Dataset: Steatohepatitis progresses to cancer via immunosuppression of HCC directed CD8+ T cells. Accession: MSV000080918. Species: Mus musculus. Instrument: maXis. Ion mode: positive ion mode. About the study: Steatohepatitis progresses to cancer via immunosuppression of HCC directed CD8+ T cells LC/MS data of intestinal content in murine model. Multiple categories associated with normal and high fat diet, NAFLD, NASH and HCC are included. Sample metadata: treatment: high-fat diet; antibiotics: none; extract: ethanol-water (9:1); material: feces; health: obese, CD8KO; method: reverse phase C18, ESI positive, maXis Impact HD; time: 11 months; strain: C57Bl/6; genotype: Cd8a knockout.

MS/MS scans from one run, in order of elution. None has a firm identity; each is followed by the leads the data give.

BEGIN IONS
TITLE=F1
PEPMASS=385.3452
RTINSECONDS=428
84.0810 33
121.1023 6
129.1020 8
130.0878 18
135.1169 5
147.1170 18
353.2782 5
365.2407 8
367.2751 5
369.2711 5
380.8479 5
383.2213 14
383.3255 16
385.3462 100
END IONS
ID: Composition C22H45N2O3+; not identified further.

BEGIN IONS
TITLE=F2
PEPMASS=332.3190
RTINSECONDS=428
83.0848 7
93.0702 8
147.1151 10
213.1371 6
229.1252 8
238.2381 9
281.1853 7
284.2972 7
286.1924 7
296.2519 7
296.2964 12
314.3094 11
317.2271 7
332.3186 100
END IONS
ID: Composition C19H42NO3+; not identified further. A better scan would help confirm this.

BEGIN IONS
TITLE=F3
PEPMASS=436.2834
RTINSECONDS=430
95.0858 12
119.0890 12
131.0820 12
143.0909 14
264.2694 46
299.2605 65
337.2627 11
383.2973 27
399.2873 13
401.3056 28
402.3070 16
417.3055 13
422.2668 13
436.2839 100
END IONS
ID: Composition C21H43NO6P+; not identified further. A better scan would help confirm this.

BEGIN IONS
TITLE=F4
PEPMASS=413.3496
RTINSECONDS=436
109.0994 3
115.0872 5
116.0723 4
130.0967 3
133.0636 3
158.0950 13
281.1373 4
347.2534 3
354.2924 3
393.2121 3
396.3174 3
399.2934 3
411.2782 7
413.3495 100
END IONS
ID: [M+H]+ of C22H44N4O3; a weak lead is C16:0 N-Acyl Arginine, CCCCCCCCCCCCCCCC(=O)NC(CCCN=C(N)N)C(=O)O or something close to it.

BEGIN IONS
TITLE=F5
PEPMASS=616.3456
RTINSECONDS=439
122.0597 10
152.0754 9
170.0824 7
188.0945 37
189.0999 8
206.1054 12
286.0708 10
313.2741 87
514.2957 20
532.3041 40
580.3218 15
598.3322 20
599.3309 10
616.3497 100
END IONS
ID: Ion C27H55NO12P+, likely [M+H]+ of C27H54NO12P; structure open. Class: Glycerophospholipids. Estimated probability 0.82.
Peaks: 616.3497 precursor; 532.3041 C26H47NO8P+; 514.2957 C26H45NO7P+; 313.2741 C19H37O3+; 170.0824 C8H12NO3+; 122.0597 C7H8NO+
Structure candidates for C27H54NO12P [M+H]+, most likely first: CCCCCCCCCCCCCCCC(=O)OCC(O)COP(=O)(O)OCCNCC1(O)OCC(O)C(O)C1O, p=0.34; CCCCCCCCCCCCCCCC(=O)OC(CO)COP(=O)(O)OCCNCC1(O)OCC(O)C(O)C1O, p=0.12; none of these, p=0.54

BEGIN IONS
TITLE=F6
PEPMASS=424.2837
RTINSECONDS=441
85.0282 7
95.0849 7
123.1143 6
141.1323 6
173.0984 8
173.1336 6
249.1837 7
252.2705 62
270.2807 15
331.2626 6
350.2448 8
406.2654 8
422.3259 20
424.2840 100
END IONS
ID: Ion formula probably C20H43NO6P+. A better scan would help confirm this. Estimated probability 0.77.
Peaks: 424.2840 precursor; 350.2448 C17H37NO4P+; 270.2807 C17H36NO+; 252.2705 C17H34N+; 173.1336 C13H17+; 173.0984 C12H13O+; 95.0849 C7H11+; 85.0282 C4H5O2+

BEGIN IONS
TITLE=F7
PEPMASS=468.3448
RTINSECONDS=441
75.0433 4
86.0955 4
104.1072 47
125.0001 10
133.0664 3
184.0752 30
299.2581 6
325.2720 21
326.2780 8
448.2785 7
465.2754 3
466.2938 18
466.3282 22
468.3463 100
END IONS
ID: A weak lead: LPC O-15:0, C23H50NO6P, [M+H]+. Estimated probability 0.66.
Peaks: 468.3463 precursor; 299.2581 C18H35O3+; 133.0664 C9H9O+; 125.0001 C2H6O4P+; 104.1072 C5H14NO+; 86.0955 C5H12N+; 75.0433 C3H7O2+

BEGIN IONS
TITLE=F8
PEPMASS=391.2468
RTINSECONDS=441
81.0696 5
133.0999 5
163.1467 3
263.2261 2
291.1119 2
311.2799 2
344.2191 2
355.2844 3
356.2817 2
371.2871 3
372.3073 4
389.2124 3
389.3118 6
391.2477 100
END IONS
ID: Ion formula probably C21H36NaO5+. This ion alone may not settle the call.

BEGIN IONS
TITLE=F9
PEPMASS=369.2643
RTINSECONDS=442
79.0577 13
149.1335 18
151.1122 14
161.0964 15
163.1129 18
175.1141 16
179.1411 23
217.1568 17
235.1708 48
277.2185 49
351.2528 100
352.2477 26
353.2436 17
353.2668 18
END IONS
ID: Ion formula probably C21H37O5+. Estimated probability 0.83.
Peaks: 351.2528 C21H35O4+; 277.2185 C18H29O2+; 235.1708 C15H23O2+; 175.1141 C12H15O+; 163.1129 C11H15O+; 161.0964 C11H13O+; 151.1122 C10H15O+; 149.1335 C11H17+

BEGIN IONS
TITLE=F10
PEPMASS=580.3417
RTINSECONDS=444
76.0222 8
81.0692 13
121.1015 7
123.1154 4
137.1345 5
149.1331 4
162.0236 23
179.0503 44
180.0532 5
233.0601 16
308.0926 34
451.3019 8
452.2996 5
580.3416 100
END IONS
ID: [M+H]+ of C30H49N3O6S; a weak lead is CC(C)=CCCC(C)=CCCC(C)=CCCC(C)=CCSCC(NC(=O)CCC(N)C(=O)O)C(=O)NCC(=O)O or something close to it. Class: Carboxylic acids and derivatives. Estimated probability 0.64.
Peaks: 580.3416 precursor; 451.3019 C25H43N2O3S+; 162.0236 C5H8NO3S+; 149.1331 C11H17+; 137.1345 C10H17+; 121.1015 C9H13+; 81.0692 C6H9+; 76.0222 C2H6NS+
Structure candidates for C30H49N3O6S [M+H]+, most likely first: CC(C)=CCCC(C)=CCCC(C)=CCCC(C)=CCSCC(NC(=O)CCC(N)C(=O)O)C(=O)NCC(=O)O, p=0.64; CC(C)=CCCC(C)=CCCC(C)=CCCC(C)=CCNC(CCC(=O)NC(CS)C(=O)NCC(=O)O)C(=O)O, p=0.09; none of these, p=0.27

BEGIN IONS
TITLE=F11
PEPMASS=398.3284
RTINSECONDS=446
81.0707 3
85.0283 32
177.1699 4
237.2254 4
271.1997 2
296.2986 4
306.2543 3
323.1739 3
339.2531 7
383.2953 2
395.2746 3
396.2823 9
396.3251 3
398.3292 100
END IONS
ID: Ion formula probably C23H44NO4+. Class: Fatty Acyls. Estimated probability 0.83.
Peaks: 398.3292 precursor; 339.2531 C20H35O4+; 296.2986 C19H38NO+; 85.0283 C4H5O2+; 81.0707 C6H9+

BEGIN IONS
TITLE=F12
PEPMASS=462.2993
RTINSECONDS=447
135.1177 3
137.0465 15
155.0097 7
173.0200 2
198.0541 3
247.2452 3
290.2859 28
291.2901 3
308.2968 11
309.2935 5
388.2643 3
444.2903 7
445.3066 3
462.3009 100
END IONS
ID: A weak lead: LPE O-18:3, C23H44NO6P, [M+H]+. Estimated probability 0.58.
Peaks: 462.3009 precursor; 444.2903 C23H43NO5P+; 388.2643 C20H39NO4P+; 308.2968 C20H38NO+; 290.2859 C20H36N+; 247.2452 C18H31+; 198.0541 C5H13NO5P+; 135.1177 C10H15+

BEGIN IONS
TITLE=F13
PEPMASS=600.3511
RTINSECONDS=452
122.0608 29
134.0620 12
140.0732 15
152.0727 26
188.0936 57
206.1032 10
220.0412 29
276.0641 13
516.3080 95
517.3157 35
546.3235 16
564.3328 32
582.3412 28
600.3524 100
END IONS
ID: Neutral losses: H2O to 582.3412, 2 H2O to 564.3328. Formula candidates: C29H50N3O10+ 0.40.

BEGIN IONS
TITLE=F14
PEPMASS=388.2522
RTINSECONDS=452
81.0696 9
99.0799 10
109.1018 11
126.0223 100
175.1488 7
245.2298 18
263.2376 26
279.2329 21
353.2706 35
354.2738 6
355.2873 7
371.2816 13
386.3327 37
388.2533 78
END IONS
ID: Ion C20H38NO4S+, likely [M+H]+ of C20H37NO4S; structure open. Class: Fatty Acyls. Estimated probability 0.73.
Peaks: 388.2533 precursor; 279.2329 C18H31O2+; 263.2376 C18H31O+; 175.1488 C13H19+; 126.0223 C2H8NO3S+; 109.1018 C8H13+; 99.0799 C6H11O+; 81.0696 C6H9+

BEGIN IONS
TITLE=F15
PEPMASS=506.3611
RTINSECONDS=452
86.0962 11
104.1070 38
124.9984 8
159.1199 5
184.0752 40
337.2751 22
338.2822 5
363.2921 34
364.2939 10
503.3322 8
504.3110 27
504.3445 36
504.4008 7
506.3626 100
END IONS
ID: A weak lead: LPC O-18:2, C26H52NO6P, [M+H]+. Estimated probability 0.70.
Peaks: 506.3626 precursor; 363.2921 C23H39O3+; 338.2822 C17H41NO3P+; 337.2751 C21H37O3+; 104.1070 C5H14NO+; 86.0962 C5H12N+

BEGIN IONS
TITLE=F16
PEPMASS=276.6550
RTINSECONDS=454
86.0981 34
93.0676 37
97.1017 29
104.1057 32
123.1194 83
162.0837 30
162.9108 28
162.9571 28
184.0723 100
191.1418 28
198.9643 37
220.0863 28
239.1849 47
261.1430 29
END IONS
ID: Not annotated.

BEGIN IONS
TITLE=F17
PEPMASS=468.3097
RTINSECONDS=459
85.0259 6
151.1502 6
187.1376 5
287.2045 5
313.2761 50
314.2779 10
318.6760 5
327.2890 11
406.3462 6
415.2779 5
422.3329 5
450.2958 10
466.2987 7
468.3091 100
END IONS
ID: Composition C22H47NO7P+; not identified further. Class: Glycerophospholipids. A better scan would help confirm this. Estimated probability 0.93.
Peaks: 468.3091 precursor; 327.2890 C20H39O3+; 313.2761 C19H37O3+; 287.2045 C19H27O2+; 151.1502 C11H19+

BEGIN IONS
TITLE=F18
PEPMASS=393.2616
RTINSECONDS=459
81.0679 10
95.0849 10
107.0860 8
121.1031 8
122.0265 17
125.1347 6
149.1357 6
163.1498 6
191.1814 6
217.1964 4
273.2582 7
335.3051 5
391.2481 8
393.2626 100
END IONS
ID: Ion formula probably C23H37O5+. A better scan would help confirm this.

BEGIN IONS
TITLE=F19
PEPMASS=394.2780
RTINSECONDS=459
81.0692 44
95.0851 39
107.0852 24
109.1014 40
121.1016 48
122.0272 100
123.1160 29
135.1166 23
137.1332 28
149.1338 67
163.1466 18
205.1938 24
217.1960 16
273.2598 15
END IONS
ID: [M+H]+ of C23H39NO2S; best candidate, uncertain: S-geranylgeranyl-cysteine, CC(C)=CCCC(C)=CCCC(C)=CCCC(C)=CCSCC(N)C(=O)O. Class: Prenol lipids. Estimated probability 0.55.
Peaks: 273.2598 C20H33+; 217.1960 C16H25+; 149.1338 C11H17+; 137.1332 C10H17+; 135.1166 C10H15+; 122.0272 C3H8NO2S+; 121.1016 C9H13+; 109.1014 C8H13+; 107.0852 C8H11+; 95.0851 C7H11+; 81.0692 C6H9+
Structure candidates for C23H39NO2S [M+H]+, most likely first: S-geranylgeranyl-cysteine, CC(C)=CCCC(C)=CCCC(C)=CCCC(C)=CCSCC(N)C(=O)O, p=0.55; CC(C)=CCCC(C)=CCC(C=C(C)CCC=C(C)C)SCC(N)C(=O)O, p=0.06; CC(C)=CCCC(C)=CCCC(C)=CCCC(C)=CCNC(CS)C(=O)O, p=0.05; CC(C)=CCCC(C)=CCCC(C)=CCCC(C)=CCOC(=O)C(N)CS, p=0.03; none of these, p=0.31

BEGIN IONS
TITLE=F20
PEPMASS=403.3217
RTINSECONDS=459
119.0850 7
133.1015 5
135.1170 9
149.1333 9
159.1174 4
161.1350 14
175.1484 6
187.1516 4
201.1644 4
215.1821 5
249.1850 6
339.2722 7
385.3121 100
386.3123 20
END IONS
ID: Composition C26H43O3+; not identified further. A better scan would help confirm this. Estimated probability 0.97.
Peaks: 385.3121 C26H41O2+; 339.2722 C24H35O+; 249.1850 C16H25O2+; 215.1821 C16H23+; 201.1644 C15H21+; 175.1484 C13H19+; 159.1174 C12H15+; 149.1333 C11H17+; 135.1170 C10H15+; 133.1015 C10H13+; 119.0850 C9H11+

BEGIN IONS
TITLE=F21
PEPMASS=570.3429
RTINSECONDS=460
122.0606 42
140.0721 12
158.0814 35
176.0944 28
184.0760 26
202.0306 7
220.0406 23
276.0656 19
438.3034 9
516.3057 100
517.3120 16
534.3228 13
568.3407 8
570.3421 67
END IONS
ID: Neutral losses: 2 H2O to 534.3228.

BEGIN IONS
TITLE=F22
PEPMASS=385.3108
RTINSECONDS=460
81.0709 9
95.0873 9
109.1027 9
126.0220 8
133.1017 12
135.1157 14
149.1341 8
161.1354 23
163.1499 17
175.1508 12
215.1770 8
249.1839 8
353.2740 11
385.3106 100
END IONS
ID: Ion formula probably C26H41O2+.

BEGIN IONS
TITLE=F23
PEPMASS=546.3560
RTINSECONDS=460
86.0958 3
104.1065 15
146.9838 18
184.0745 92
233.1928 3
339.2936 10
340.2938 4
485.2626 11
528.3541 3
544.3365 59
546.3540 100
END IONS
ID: Ion C28H53NO7P+, likely [M+H]+ of C28H52NO7P; structure open. Class: Glycerophospholipids. Estimated probability 0.78.
Peaks: 546.3540 precursor; 339.2936 C21H39O3+; 184.0745 C5H15NO4P+; 146.9838 C4H4O4P+; 104.1065 C5H14NO+

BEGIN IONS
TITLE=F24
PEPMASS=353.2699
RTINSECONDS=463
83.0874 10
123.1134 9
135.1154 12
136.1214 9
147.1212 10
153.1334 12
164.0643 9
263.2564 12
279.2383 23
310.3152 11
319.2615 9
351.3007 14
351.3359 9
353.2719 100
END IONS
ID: Ion formula probably C21H37O4+. A better scan would help confirm this.

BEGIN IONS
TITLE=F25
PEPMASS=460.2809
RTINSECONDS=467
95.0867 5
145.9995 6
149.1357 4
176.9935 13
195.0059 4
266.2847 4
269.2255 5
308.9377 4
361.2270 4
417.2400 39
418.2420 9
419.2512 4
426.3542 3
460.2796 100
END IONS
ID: A weak lead: LPE O-16:1, C21H44NO6P, [M+Na]+. A better scan would help confirm this. Estimated probability 0.54.
Peaks: 460.2796 precursor; 417.2400 C19H39NaO6P+; 266.2847 C18H36N+; 176.9935 C3H7NaO5P+; 95.0867 C7H11+

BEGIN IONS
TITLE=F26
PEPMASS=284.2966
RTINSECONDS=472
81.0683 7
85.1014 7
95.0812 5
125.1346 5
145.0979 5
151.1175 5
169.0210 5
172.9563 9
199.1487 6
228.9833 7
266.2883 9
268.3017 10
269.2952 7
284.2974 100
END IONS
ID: Composition C18H38NO+; not identified further.

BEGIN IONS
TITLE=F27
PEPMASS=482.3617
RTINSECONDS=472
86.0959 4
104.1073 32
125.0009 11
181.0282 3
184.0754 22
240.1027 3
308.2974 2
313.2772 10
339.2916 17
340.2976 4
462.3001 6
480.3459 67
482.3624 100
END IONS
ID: Probably LPC O-16:0, C24H52NO6P, as [M+H]+. Estimated probability 0.73.
Peaks: 482.3624 precursor; 339.2916 C21H39O3+; 313.2772 C19H37O3+; 125.0009 C2H6O4P+; 104.1073 C5H14NO+; 86.0959 C5H12N+

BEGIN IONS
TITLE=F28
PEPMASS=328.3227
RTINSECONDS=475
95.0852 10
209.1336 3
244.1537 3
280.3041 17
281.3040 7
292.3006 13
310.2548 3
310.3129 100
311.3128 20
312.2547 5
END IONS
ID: Ion C20H42NO2+, likely [M+H]+ of C20H41NO2; structure open. Estimated probability 0.84.
Peaks: 310.3129 C20H40NO+; 292.3006 C20H38N+; 95.0852 C7H11+
Structure candidates for C20H41NO2 [M+H]+, most likely first: N,N-Dimethylsphingosine, CCCCCCCCCCCCCC=CC(O)C(CO)N(C)C, p=0.07; 2-(methylamino)nonadec-4-ene-1,3-diol, CCCCCCCCCCCCCCC=CC(O)C(CO)NC, p=0.04; none of these, p=0.89

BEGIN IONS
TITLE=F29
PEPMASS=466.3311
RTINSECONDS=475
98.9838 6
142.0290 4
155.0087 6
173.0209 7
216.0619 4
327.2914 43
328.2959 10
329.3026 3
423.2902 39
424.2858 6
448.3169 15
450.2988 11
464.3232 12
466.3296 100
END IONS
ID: Probably LPE O-18:1, C23H48NO6P, as [M+H]+. Estimated probability 0.78.
Peaks: 450.2988 C22H45NO6P+; 424.2858 C20H43NO6P+; 423.2902 C21H44O6P+; 327.2914 C20H39O3+; 173.0209 C3H10O6P+; 98.9838 H4O4P+
